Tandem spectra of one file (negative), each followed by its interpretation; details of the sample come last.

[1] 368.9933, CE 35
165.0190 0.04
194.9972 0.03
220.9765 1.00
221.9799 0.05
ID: Reads as inorganic or metal-containing ion.

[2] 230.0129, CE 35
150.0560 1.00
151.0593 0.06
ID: Precursor loses SO3 to 150.0560. Likely Paracetamol sulfate, CC(=O)Nc1ccc(OS(=O)(=O)O)cc1 (C8H9NO5S, [M-H]-).
Chance of each structure for C8H9NO5S [M-H]-: 86% Paracetamol sulfate, CC(=O)Nc1ccc(OS(=O)(=O)O)cc1; 14% other

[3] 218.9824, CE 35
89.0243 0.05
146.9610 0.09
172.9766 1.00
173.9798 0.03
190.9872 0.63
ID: Reads as inorganic or metal-containing ion.

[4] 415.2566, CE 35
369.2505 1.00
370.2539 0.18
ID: Precursor loses CH2O2 to 369.2505. Tentative composition C19H35N4O6-.

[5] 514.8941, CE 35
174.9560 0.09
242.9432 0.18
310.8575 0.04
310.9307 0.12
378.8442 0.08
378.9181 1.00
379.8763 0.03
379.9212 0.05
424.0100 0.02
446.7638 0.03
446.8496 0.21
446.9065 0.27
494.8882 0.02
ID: Reads as inorganic or metal-containing ion.

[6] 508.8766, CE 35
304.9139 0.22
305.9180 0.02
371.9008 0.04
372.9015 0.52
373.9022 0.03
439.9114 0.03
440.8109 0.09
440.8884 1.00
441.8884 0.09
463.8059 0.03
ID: Reads as inorganic or metal-containing ion.

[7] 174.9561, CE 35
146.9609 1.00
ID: Reads as inorganic or metal-containing ion.

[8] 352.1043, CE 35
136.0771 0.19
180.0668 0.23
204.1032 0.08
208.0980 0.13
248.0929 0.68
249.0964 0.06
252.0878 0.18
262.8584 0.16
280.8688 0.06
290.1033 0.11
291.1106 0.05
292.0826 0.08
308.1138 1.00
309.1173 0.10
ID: Precursor loses CO2 to 308.1138. Tentative composition C16H18NO8-.

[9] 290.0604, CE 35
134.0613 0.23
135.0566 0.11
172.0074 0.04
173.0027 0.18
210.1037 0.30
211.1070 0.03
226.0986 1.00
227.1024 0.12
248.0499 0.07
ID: Precursor loses SO3 to 210.1037. Likely CC(=O)Nc1ccc(S(=O)(=O)Nc2ccccn2)cc1 (C13H13N3O3S, [M-H]-). Likely class: Benzene and substituted derivatives.
Chance of each structure for C13H13N3O3S [M-H]-: 81% CC(=O)Nc1ccc(S(=O)(=O)Nc2ccccn2)cc1; 19% other

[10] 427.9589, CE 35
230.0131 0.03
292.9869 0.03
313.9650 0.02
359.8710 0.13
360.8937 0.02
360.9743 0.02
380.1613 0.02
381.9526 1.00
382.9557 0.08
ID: Reads as inorganic or metal-containing ion.

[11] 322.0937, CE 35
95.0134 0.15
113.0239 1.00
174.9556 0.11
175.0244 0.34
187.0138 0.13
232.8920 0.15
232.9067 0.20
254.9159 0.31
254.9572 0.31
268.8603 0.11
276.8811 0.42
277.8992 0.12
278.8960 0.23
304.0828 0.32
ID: Precursor loses H2O to 304.0828. Tentative composition C15H16NO7-.

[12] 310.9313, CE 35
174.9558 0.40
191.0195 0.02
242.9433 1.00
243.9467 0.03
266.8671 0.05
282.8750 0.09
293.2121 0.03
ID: Reads as inorganic or metal-containing ion.

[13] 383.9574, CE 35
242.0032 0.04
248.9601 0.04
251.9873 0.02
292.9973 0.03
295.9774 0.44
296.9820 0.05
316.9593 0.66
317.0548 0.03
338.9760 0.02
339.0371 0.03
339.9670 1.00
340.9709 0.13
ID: Reads as inorganic or metal-containing ion.

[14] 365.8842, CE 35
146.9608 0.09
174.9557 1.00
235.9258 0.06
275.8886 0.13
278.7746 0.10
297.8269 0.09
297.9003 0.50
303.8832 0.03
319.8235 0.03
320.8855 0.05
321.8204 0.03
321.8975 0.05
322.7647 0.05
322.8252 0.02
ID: Reads as inorganic or metal-containing ion.

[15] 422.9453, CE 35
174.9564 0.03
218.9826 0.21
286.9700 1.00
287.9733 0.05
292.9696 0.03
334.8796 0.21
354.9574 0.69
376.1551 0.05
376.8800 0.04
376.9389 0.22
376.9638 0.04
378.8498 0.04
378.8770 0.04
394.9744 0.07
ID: Reads as inorganic or metal-containing ion.

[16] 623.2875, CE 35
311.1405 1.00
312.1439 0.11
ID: Tentative composition C36H39N4O6-.

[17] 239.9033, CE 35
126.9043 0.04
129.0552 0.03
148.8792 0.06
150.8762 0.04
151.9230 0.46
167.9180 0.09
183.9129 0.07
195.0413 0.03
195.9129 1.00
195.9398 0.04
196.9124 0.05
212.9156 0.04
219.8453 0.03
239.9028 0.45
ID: Reads as inorganic or metal-containing ion.

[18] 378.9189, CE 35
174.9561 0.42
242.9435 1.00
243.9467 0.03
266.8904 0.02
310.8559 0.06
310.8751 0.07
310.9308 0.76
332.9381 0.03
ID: Reads as inorganic or metal-containing ion.

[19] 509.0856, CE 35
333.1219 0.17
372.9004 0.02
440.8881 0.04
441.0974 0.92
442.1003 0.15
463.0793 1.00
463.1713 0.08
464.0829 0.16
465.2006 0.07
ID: Precursor loses CH2O2 to 463.0793. Tentative composition C23H22ClO11-.

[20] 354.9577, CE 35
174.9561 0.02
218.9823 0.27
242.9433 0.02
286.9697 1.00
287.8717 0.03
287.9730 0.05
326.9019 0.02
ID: Reads as inorganic or metal-containing ion.

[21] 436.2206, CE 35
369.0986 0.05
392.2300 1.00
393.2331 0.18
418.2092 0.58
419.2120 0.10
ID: Precursor loses H2O to 418.2092, CO2 to 392.2300. Tentative composition C20H30N5O6-.

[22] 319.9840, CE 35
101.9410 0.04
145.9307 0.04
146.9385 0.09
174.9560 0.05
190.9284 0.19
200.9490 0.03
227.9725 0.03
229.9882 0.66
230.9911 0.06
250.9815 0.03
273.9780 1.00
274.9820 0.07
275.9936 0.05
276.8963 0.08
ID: Reads as inorganic or metal-containing ion.

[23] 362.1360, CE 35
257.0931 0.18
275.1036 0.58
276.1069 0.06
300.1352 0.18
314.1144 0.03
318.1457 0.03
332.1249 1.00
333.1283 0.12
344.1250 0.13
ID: Precursor loses H2O to 344.1250, CH2O to 332.1249. Tentative composition C17H20N3O6-.

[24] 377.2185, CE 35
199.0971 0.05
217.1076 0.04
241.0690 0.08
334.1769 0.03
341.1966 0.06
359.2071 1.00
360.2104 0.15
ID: Precursor loses H2O to 359.2071. Tentative composition C18H33O8-.

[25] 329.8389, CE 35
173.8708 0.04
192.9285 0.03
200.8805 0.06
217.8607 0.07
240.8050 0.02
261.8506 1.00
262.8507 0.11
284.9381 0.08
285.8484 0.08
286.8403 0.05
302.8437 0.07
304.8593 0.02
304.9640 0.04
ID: Reads as inorganic or metal-containing ion.

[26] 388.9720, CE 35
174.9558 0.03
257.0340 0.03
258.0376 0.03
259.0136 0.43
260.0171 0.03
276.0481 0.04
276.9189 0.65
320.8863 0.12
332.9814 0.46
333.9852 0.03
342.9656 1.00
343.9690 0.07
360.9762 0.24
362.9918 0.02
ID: Reads as inorganic or metal-containing ion.

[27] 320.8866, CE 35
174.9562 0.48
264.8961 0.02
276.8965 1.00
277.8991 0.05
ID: Reads as inorganic or metal-containing ion.

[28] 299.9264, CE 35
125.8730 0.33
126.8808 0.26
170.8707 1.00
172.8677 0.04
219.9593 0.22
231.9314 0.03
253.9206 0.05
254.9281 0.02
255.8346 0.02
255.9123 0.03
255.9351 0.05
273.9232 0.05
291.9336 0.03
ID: Reads as inorganic or metal-containing ion.

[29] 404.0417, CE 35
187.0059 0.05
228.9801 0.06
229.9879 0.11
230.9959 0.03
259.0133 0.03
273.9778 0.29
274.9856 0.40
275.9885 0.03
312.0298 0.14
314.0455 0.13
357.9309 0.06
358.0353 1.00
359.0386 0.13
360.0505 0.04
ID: Reads as iron adduct ion (FeC14H20O10-).
